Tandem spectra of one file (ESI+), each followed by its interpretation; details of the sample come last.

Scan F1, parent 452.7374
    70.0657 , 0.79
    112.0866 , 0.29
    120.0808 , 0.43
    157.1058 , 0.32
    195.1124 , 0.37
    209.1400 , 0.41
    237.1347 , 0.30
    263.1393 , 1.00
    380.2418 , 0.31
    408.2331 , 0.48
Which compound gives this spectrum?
By mass alone: 120.0808 C8H10N+, 112.0866 C5H10N3+, 70.0657 C4H8N+. Possible markers: 120.0808 (phenylalanine immonium), 70.0657 (proline immonium). Formula: undetermined. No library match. Eluted at 132 s.

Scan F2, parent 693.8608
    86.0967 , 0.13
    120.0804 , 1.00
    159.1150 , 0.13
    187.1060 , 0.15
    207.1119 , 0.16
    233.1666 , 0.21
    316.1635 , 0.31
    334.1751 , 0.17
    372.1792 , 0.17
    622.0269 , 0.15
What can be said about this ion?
By mass alone: 120.0804 C8H10N+, 86.0967 C5H12N+. Possible markers: 120.0804 (phenylalanine immonium). Formula: undetermined. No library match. Eluted at 258 s.

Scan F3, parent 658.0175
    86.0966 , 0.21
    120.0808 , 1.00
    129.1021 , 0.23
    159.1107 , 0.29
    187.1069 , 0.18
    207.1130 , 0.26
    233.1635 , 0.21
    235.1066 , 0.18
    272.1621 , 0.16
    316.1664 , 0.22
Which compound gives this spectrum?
By mass alone: 129.1021 C6H13N2O+, 120.0808 C8H10N+, 86.0966 C5H12N+. Possible markers: 120.0808 (phenylalanine immonium), 86.0966 (leucine or isoleucine immonium). Formula: undetermined. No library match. Eluted at 259 s.

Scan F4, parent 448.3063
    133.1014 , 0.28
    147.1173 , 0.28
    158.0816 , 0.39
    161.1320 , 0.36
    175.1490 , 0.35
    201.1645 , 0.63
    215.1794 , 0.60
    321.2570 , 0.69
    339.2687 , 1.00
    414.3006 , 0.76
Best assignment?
[M+H-H2O]+ of C26H43NO6; a weak lead is glycocholic acid, CC(CCC(=O)NCC(=O)O)C1CCC2C3C(O)CC4CC(O)CCC4(C)C3CC(O)C12C or something close to it. Eluted at 290 s.
Peak formulas, by exact mass: 339.2687 C24H35O+ | 321.2570 C24H33+ | 215.1794 C16H23+ | 201.1645 C15H21+ | 161.1320 C12H17+ | 158.0816 C7H12NO3+ | 147.1173 C11H15+ | 133.1014 C10H13+

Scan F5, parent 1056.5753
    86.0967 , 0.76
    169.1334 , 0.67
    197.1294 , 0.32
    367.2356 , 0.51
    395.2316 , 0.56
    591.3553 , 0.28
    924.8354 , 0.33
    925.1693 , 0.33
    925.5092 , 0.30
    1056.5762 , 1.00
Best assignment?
By mass alone: 169.1334 C9H17N2O+, 86.0967 C5H12N+. Possible markers: 86.0967 (leucine or isoleucine immonium). Formula: undetermined. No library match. Eluted at 303 s.

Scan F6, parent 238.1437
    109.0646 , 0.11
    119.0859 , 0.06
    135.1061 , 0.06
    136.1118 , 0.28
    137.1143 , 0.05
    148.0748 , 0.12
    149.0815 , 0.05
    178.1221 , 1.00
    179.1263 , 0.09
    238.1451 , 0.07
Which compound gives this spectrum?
C13H20NO3+; most likely C13H19NO3 as [M+H]+. No structure assigned. Eluted at 307 s.
Peak formulas, by exact mass: 238.1451 C13H20NO3+ (precursor) | 178.1221 C11H16NO+ | 148.0748 C9H10NO+ | 136.1118 C9H14N+ | 119.0859 C9H11+ | 109.0646 C7H9O+

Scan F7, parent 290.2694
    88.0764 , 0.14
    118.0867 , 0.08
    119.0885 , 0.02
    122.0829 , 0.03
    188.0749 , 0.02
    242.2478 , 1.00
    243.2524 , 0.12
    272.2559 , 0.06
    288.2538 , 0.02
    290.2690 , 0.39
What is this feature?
C16H36NO3+; most likely C16H35NO3 as [M+H]+. No structure assigned. Likely class: Organonitrogen compounds. Eluted at 308 s.
Ranked candidates for C16H35NO3 [M+H]+: N,N-bis(2-hydroxyethyl)dodecan-1-amine oxide, CCCCCCCCCCCC[N+]([O-])(CCO)CCO (0.46) | not listed (0.54)
Peak formulas, by exact mass: 290.2690 C16H36NO3+ (precursor) | 242.2478 C15H32NO+ | 118.0867 C5H12NO2+ | 88.0764 C4H10NO+

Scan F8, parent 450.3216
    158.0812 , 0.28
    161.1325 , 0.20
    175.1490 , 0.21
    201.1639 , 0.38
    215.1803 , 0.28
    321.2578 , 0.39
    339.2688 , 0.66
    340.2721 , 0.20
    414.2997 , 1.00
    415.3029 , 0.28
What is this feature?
[M+H]+ of C26H43NO5, probably Glycoursodeoxycholic acid, CC(CCC(=O)NCC(=O)O)C1CCC2C3C(O)CC4CC(O)CCC4(C)C3CCC12C. Likely class: Steroids and steroid derivatives. Eluted at 310 s.
Ranked candidates for C26H43NO5 [M+H]+: Glycoursodeoxycholic acid, CC(CCC(=O)NCC(=O)O)C1CCC2C3C(O)CC4CC(O)CCC4(C)C3CCC12C (0.84) | glycodeoxycholic acid, CC(CCC(=O)NCC(=O)O)C1CCC2C3CCC4CC(O)CCC4(C)C3CC(O)C12C (0.03) | not listed (0.13)
Peak formulas, by exact mass: 414.2997 C26H40NO3+ | 339.2688 C24H35O+ | 321.2578 C24H33+ | 201.1639 C15H21+ | 161.1325 C12H17+ | 158.0812 C7H12NO3+

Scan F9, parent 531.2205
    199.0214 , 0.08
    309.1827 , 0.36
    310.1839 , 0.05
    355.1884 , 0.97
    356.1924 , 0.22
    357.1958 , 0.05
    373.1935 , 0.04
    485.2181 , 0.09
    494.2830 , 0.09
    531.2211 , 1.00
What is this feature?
Ion formula probably C26H36NaO10+. This ion alone may not settle the call. Eluted at 312 s.
Peak formulas, by exact mass: 531.2211 C26H36NaO10+ (precursor) | 355.1884 C20H28NaO4+ | 309.1827 C19H26NaO2+ | 199.0214 C6H8NaO6+

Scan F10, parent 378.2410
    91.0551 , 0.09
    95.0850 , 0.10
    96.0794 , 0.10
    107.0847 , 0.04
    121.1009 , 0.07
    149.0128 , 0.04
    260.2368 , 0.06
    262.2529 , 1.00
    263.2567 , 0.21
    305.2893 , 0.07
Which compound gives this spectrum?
By mass alone: 121.1009 C9H13+, 95.0850 C7H11+. Formula: undetermined. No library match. Eluted at 312 s.

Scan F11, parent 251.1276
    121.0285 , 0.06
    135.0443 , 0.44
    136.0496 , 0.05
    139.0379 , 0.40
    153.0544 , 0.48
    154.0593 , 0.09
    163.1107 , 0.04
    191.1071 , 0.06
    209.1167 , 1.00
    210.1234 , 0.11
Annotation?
C14H19O4+; most likely C14H18O4 as [M+H]+. No structure assigned. Eluted at 315 s.
Peak formulas, by exact mass: 209.1167 C12H17O3+ | 191.1071 C12H15O2+ | 163.1107 C11H15O+ | 153.0544 C8H9O3+ | 139.0379 C7H7O3+ | 135.0443 C8H7O2+ | 121.0285 C7H5O2+

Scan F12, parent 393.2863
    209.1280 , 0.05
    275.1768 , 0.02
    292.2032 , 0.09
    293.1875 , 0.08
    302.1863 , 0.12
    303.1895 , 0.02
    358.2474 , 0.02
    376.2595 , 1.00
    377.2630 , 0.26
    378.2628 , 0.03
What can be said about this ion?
[M+NH4]+ of C21H33N3O3; best candidate, uncertain: CC(C)(C)C(=O)Nc1cc(NC(=O)C(C)(C)C)cc(NC(=O)C(C)(C)C)c1. Likely class: Benzene and substituted derivatives. Eluted at 327 s.
Ranked candidates for C21H33N3O3 [M+NH4]+: CC(C)(C)C(=O)Nc1cc(NC(=O)C(C)(C)C)cc(NC(=O)C(C)(C)C)c1 (0.67) | N-[3,5-bis(2-methylbutanoylamino)phenyl]-2-methylbutanamide, CCC(C)C(=O)Nc1cc(NC(=O)C(C)CC)cc(NC(=O)C(C)CC)c1 (0.05) | not listed (0.28)
Peak formulas, by exact mass: 376.2595 C21H34N3O3+ | 302.1863 C19H26O3+• | 209.1280 C11H17N2O2+

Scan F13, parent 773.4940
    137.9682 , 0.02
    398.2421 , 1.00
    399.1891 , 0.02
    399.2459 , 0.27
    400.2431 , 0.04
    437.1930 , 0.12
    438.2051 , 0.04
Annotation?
Ion formula probably C42H66N6NaO6+. Eluted at 329 s.

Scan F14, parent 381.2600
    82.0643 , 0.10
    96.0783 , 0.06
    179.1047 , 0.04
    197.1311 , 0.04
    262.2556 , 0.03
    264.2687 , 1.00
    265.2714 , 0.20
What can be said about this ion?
Formula candidates: C18H41N2O2S2+ (score 0.10, explains 39%). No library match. Eluted at 329 s.

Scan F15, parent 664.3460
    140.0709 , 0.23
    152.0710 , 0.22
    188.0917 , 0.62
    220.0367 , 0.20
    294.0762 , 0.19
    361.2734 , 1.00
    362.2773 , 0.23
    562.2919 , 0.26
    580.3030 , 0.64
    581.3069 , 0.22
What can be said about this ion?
C31H55NO12P+; most likely C31H54NO12P as [M+H]+. No structure assigned. Eluted at 335 s.
Ranked candidates for C31H54NO12P [M+H]+: CCCCCC=CCC=CCC=CCC=CCCCC(=O)OC(CO)COP(=O)(O)OCCNCC1(O)OCC(O)C(O)C1O (in silico) (0.13) | CCCCCC=CCC=CCC=CCC=CCCCC(=O)OCC(O)COP(=O)(O)OCCNCC1(O)OCC(O)C(O)C1O (in silico) (0.06) | not listed (0.81)
Peak formulas, by exact mass: 580.3030 C30H47NO8P+ | 562.2919 C30H45NO7P+ | 361.2734 C23H37O3+ | 294.0762 C17H12NO4+ | 220.0367 C7H11NO5P+ | 188.0917 C8H14NO4+ | 152.0710 C8H10NO2+ | 140.0709 C7H10NO2+

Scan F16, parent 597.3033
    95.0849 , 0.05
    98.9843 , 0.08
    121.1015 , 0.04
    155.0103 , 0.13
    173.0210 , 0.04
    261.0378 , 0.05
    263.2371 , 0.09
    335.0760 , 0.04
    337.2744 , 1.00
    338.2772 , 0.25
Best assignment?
Tentatively the lipid LPI 18:2 (C27H49O12P, [M+H]+). Eluted at 344 s.
Peak formulas, by exact mass: 337.2744 C21H37O3+ | 263.2371 C18H31O+ | 261.0378 C6H14O9P+ | 173.0210 C3H10O6P+ | 155.0103 C3H8O5P+ | 121.1015 C9H13+ | 98.9843 H4O4P+ | 95.0849 C7H11+

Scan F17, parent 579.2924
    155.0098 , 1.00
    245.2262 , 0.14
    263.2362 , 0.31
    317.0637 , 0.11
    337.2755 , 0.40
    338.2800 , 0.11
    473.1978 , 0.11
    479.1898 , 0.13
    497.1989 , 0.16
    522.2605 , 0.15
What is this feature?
Ion formula probably C27H48O11P+. Eluted at 344 s.
Peak formulas, by exact mass: 522.2605 C24H43O10P+• | 317.0637 C9H18O10P+ | 263.2362 C18H31O+ | 245.2262 C18H29+ | 155.0098 C3H8O5P+

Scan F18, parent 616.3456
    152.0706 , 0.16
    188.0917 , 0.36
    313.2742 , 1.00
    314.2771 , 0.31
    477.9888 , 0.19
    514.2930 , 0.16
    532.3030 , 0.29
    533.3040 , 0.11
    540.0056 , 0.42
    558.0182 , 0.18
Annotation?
Ion formula probably C27H55NO12P+. The call may need more than this one scan. Eluted at 346 s.
Ranked candidates for C27H54NO12P [M+H]+: CCCCCCCCCCCCCCCC(=O)OCC(O)COP(=O)(O)OCCNCC1(O)OCC(O)C(O)C1O (0.15) | CCCCCCCCCCCCCCCC(=O)OC(CO)COP(=O)(O)OCCNCC1(O)OCC(O)C(O)C1O (0.09) | not listed (0.76)
Peak formulas, by exact mass: 532.3030 C26H47NO8P+ | 514.2930 C26H45NO7P+ | 313.2742 C19H37O3+ | 188.0917 C8H14NO4+ | 152.0706 C8H10NO2+

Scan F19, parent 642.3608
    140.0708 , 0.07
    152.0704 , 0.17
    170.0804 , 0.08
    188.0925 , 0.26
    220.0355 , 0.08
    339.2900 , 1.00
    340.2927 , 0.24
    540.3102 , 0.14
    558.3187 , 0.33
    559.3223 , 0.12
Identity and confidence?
By mass alone: 152.0704 C8H10NO2+, 140.0708 C7H10NO2+. Formula: undetermined. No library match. Eluted at 349 s.

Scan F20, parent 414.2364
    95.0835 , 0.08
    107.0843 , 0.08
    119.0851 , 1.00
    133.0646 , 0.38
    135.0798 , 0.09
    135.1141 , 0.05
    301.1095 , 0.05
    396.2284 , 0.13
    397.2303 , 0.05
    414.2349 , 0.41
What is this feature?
By mass alone: 119.0851 C9H11+. Formula candidates: C21H33N3NaO4+ (score 0.26, explains 67%). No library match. Eluted at 349 s.

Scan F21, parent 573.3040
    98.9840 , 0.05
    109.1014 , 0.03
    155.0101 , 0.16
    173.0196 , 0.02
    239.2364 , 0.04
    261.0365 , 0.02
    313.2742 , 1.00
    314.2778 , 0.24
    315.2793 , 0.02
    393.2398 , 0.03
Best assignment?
Probably LPI 16:0, C25H49O12P, as [M+H]+. Eluted at 350 s.
Peak formulas, by exact mass: 313.2742 C19H37O3+ | 239.2364 C16H31O+ | 155.0101 C3H8O5P+ | 98.9840 H4O4P+

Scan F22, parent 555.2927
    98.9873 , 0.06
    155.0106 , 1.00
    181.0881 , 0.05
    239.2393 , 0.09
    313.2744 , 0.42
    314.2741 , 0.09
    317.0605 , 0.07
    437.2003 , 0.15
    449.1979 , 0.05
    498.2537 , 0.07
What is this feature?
Tentatively the lipid LPI 16:0 (C25H49O12P, [M+H-H2O]+). This ion alone may not settle the call. Eluted at 350 s.
Peak formulas, by exact mass: 313.2744 C19H37O3+ | 155.0106 C3H8O5P+

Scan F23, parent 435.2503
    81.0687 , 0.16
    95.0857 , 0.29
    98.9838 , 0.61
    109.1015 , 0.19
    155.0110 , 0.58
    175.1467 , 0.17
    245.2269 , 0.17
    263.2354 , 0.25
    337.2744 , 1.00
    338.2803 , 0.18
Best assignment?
Tentatively the lipid LPA 18:2 (C21H39O7P, [M+H]+). Eluted at 369 s.
Peak formulas, by exact mass: 337.2744 C21H37O3+ | 245.2269 C18H29+ | 155.0110 C3H8O5P+ | 109.1015 C8H13+ | 98.9838 H4O4P+ | 95.0857 C7H11+

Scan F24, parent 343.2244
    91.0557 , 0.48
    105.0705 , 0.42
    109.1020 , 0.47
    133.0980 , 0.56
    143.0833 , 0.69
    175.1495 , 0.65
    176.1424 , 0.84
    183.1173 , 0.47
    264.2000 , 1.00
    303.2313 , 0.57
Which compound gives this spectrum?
Ion formula probably C20H32NaO3+. Eluted at 370 s.

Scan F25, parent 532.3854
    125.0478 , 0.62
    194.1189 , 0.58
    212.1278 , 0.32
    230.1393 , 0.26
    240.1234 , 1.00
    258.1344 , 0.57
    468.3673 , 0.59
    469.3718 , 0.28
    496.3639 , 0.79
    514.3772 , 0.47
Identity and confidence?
Mass differences fit 2 H2O to 496.3639. Formula: undetermined. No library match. Eluted at 371 s.

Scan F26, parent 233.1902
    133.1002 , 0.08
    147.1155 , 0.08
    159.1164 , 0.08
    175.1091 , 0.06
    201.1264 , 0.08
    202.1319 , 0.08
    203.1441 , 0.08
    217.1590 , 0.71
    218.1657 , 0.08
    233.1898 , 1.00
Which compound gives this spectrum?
Ion formula probably C16H25O+. The call may need more than this one scan. Eluted at 381 s.
Peak formulas, by exact mass: 233.1898 C16H25O+ (precursor) | 218.1657 C15H22O+• | 217.1590 C15H21O+ | 159.1164 C12H15+ | 133.1002 C10H13+

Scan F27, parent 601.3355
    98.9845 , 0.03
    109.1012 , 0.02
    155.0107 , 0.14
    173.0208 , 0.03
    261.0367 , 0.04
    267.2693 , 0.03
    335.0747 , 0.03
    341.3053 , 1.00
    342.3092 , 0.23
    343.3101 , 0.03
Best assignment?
Probably LPI 18:0, C27H53O12P, as [M+H]+. Eluted at 386 s.
Peak formulas, by exact mass: 341.3053 C21H41O3+ | 155.0107 C3H8O5P+

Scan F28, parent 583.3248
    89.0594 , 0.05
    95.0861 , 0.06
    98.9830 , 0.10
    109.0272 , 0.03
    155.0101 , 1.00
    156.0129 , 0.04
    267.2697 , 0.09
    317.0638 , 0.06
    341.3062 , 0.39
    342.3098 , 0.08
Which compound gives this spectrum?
Probably LPI 18:0, C27H53O12P, as [M+H-H2O]+. Eluted at 387 s.
Peak formulas, by exact mass: 341.3062 C21H41O3+ | 317.0638 C9H18O10P+ | 155.0101 C3H8O5P+ | 95.0861 C7H11+ | 89.0594 C4H9O2+

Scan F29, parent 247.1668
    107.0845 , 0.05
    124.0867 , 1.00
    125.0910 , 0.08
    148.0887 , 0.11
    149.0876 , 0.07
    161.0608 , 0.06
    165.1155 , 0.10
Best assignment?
Ion formula probably C12H19N6+. The call may need more than this one scan. Eluted at 396 s.
Peak formulas, by exact mass: 124.0867 C6H10N3+ | 107.0845 C8H11+

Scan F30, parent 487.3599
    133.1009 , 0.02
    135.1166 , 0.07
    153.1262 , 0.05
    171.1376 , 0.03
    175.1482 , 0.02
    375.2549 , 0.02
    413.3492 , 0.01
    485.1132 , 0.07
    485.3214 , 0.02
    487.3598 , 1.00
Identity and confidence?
By mass alone: 171.1376 C10H19O2+, 135.1166 C10H15+, 133.1009 C10H13+. Formula: undetermined. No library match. Eluted at 403 s.

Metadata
Organism or sample type: Homo sapiens
Mass spectrometer: maXis
Study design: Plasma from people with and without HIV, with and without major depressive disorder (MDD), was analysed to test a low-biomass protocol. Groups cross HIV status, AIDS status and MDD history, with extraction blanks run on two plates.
Material: blood plasma
Project: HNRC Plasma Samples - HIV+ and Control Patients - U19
